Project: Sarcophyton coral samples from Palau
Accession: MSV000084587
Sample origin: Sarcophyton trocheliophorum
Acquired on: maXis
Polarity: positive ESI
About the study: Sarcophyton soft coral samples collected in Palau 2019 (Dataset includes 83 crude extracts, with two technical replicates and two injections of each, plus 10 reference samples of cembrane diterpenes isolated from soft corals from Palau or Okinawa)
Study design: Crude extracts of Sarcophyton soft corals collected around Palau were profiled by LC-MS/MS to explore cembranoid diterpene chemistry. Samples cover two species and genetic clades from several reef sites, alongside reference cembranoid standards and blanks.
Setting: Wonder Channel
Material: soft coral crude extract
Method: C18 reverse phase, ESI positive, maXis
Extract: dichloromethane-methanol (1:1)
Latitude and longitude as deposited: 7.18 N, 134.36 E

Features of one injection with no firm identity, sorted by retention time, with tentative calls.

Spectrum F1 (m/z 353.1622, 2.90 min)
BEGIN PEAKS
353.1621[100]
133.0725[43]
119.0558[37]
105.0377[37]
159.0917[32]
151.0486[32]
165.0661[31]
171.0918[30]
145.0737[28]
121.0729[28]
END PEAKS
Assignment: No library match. Formula: undetermined. Fragments with one fitting formula: 171.0918 C11H11N2+.

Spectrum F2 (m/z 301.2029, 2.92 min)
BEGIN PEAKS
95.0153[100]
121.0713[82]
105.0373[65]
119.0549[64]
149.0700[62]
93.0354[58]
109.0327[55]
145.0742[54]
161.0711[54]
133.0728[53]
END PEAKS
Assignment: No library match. Formula: undetermined.

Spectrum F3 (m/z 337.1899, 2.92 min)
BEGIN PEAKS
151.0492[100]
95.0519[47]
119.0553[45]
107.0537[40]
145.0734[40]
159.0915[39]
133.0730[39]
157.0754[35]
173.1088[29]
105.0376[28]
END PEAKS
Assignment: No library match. Formula: undetermined. Fragments with one fitting formula: 157.0754 C10H9N2+.

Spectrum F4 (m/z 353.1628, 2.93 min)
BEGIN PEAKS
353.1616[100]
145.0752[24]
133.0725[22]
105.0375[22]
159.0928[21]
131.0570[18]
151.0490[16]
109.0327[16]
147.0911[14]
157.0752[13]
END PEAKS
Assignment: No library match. Formula: undetermined.

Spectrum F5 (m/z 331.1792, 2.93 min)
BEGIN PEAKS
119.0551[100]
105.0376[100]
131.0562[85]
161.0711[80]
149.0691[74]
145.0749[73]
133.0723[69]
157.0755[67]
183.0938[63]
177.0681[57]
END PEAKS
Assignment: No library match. Formula: undetermined. Fragments with one fitting formula: 157.0755 C10H9N2+.

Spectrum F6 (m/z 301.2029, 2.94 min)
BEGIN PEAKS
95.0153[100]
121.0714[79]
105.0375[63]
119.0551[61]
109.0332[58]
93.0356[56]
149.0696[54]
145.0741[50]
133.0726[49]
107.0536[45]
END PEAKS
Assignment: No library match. Formula: undetermined.

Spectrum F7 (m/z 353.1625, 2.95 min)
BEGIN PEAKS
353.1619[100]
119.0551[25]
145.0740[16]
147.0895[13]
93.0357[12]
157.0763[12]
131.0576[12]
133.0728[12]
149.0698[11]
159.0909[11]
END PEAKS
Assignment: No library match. Formula: undetermined. Fragments with one fitting formula: 157.0763 C10H9N2+.

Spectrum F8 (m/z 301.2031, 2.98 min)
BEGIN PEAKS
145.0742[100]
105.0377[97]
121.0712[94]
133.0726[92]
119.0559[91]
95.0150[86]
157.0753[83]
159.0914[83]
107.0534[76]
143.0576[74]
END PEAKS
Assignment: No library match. Formula: undetermined.

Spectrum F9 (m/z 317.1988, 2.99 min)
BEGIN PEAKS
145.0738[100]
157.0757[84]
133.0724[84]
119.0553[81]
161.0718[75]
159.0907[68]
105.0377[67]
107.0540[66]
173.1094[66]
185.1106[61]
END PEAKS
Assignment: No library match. Formula: undetermined. Fragments with one fitting formula: 157.0757 C10H9N2+.

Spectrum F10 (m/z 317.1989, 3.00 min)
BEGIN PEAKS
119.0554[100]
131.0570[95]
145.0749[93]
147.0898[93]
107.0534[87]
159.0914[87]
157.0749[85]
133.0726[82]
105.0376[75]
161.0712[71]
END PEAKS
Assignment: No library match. Formula: undetermined.

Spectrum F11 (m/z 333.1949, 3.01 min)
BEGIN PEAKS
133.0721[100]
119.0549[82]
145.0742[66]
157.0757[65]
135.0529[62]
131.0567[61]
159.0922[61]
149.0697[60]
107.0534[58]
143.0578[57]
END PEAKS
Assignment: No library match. Formula: undetermined. Fragments with one fitting formula: 157.0757 C10H9N2+.

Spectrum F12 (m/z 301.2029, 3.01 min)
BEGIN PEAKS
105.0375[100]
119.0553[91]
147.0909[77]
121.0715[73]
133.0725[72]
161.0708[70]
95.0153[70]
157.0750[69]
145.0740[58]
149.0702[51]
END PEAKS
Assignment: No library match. Formula: undetermined.

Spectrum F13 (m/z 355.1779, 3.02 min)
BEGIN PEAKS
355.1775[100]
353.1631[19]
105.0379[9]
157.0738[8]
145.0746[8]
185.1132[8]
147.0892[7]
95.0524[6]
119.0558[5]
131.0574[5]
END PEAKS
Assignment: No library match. Formula: undetermined.

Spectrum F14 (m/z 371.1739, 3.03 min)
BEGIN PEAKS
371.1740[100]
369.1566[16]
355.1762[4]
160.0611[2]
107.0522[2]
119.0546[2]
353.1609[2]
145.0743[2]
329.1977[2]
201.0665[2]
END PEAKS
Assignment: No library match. Formula: undetermined.

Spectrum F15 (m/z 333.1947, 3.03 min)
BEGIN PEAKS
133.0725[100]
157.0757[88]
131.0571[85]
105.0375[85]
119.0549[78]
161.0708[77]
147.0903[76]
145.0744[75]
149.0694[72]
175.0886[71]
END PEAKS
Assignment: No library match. Formula: undetermined. Fragments with one fitting formula: 157.0757 C10H9N2+.
